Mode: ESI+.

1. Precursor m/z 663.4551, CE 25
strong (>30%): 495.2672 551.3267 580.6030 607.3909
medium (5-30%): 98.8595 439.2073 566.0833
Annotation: The ion is C42H64O4P+. A better scan would help confirm this. Retention time: 1276 s.

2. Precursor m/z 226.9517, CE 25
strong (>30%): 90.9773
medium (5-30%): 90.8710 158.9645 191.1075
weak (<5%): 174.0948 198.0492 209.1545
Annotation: Reads as salt cluster ion (C3HO4F3Na3+). Retention time: 1275 s.

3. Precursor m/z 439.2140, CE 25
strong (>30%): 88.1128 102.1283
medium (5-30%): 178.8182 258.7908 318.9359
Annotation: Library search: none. No formula scored well. Low-mass fragments fit 102.1283 C6H16N+, 88.1128 C5H14N+. Retention time: 1279 s.

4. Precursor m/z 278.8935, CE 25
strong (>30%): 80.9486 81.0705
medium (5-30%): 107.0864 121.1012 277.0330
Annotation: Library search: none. No formula scored well. The spectrum may be mixed. Retention time: 1278 s.

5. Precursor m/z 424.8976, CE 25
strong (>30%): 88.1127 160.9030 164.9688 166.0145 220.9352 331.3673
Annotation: Reads as inorganic or metal-containing ion. A better scan would help confirm this. The spectrum may be mixed. Retention time: 1279 s.

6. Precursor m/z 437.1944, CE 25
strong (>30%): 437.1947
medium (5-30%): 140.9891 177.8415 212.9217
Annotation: Tentative composition C24H30NaO6+. This ion alone may not settle the call. Retention time: 1280 s.

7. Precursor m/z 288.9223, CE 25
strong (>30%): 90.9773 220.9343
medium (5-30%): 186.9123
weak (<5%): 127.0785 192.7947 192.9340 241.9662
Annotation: Reads as inorganic or metal-containing ion. Retention time: 1279 s.

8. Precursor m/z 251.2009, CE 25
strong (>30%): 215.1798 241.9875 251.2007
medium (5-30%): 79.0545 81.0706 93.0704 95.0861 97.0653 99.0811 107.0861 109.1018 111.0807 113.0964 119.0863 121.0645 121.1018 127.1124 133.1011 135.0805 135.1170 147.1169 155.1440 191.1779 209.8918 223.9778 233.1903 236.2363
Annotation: The ion is C16H27O2+. Retention time: 1279 s.
Fragment ions: m/z 251.2007 precursor; m/z 233.1903 C16H25O+; m/z 215.1798 C16H23+; m/z 155.1440 C10H19O+; m/z 147.1169 C11H15+; m/z 135.1170 C10H15+; m/z 135.0805 C9H11O+; m/z 133.1011 C10H13+; m/z 127.1124 C8H15O+; m/z 121.1018 C9H13+; m/z 121.0645 C8H9O+; m/z 119.0863 C9H11+; m/z 113.0964 C7H13O+; m/z 111.0807 C7H11O+; m/z 109.1018 C8H13+; m/z 107.0861 C8H11+; m/z 99.0811 C6H11O+; m/z 97.0653 C6H9O+; m/z 95.0861 C7H11+; m/z 93.0704 C7H9+; m/z 81.0706 C6H9+; m/z 79.0545 C6H7+

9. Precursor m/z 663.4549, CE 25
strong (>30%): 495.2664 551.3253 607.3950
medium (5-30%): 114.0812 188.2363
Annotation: [M+H]+ of C42H63O4P; best candidate, uncertain: Tris(2,4-di-tert-butylphenyl)phosphate, CC(C)(C)c1ccc(OP(=O)(Oc2ccc(C(C)(C)C)cc2C(C)(C)C)Oc2ccc(C(C)(C)C)cc2C(C)(C)C)c(C(C)(C)C)c1. Retention time: 1283 s.

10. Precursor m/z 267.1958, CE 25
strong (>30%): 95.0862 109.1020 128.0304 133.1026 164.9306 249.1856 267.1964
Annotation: Tentative composition C16H27O3+. The spectrum may be mixed. Retention time: 1278 s.
Fragment ions: m/z 267.1964 precursor; m/z 249.1856 C16H25O2+; m/z 133.1026 C10H13+; m/z 109.1020 C8H13+; m/z 95.0862 C7H11+

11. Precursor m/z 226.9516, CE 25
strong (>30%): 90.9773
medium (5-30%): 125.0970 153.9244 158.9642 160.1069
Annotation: Reads as inorganic or metal-containing ion. Retention time: 1282 s.

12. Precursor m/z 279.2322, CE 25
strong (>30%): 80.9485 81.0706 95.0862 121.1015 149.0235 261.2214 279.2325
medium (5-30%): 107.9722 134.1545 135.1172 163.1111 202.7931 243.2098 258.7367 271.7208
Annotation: The ion is C18H31O2+. A better scan would help confirm this. The spectrum may be mixed. Retention time: 1276 s.

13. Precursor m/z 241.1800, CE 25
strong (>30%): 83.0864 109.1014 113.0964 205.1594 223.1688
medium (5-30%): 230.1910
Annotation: Tentative composition C14H25O3+. The spectrum may be mixed. Retention time: 1281 s.
Fragment ions: m/z 205.1594 C14H21O+; m/z 113.0964 C7H13O+; m/z 109.1014 C8H13+; m/z 83.0864 C6H11+
Candidates, with the chance of each: CCC(O)(CC)C1(C)CCC(C(=O)O)C(C)(C)O1 as [M+H-H2O]+ 0.11; CC(C)C(=O)CCC1(C)OC2(C)CCC1C2O as [M+H]+ 0.04; 14-methyl-oxacyclotetradecane-2,11-dione, CC1CCC(=O)CCCCCCCCC(=O)O1 as [M+H]+ 0.03; none of these 0.82

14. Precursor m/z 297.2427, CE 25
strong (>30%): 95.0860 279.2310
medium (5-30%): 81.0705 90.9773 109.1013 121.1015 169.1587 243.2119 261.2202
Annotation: The ion is C18H33O3+. Retention time: 1284 s.
Fragment ions: m/z 243.2119 C18H27+; m/z 169.1587 C11H21O+; m/z 121.1015 C9H13+; m/z 109.1013 C8H13+; m/z 95.0860 C7H11+; m/z 81.0705 C6H9+

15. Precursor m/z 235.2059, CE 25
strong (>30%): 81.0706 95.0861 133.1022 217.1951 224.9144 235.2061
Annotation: The ion is C16H27O+. Retention time: 1281 s.
Fragment ions: m/z 235.2061 precursor; m/z 133.1022 C10H13+; m/z 95.0861 C7H11+; m/z 81.0706 C6H9+
Candidates for C16H26O [M+H]+, with the chance of each: CC12CCCC3CC1C1(CCCC1)C(O)C32C 0.08; C=C1C2CC(CC2C2CCCC(O)C2)C1(C)C 0.04; none of these 0.88

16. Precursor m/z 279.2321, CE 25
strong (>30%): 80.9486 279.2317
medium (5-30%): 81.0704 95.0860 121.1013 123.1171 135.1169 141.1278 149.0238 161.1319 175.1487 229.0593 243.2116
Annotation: The ion is C18H31O2+. The spectrum may be mixed. Retention time: 1283 s.

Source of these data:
Species: Homo sapiens
Mass spectrometer: Thermo Q Exactive Orbitrap
Run details: blank or medium control
Run details: medium: DMEM with 10% fetal bovine serum; genotype: control shRNA (shNC); method: positive ion mode; extract: methanol-chloroform lipid extraction; strain: RCC4; material: renal cancer cells
Data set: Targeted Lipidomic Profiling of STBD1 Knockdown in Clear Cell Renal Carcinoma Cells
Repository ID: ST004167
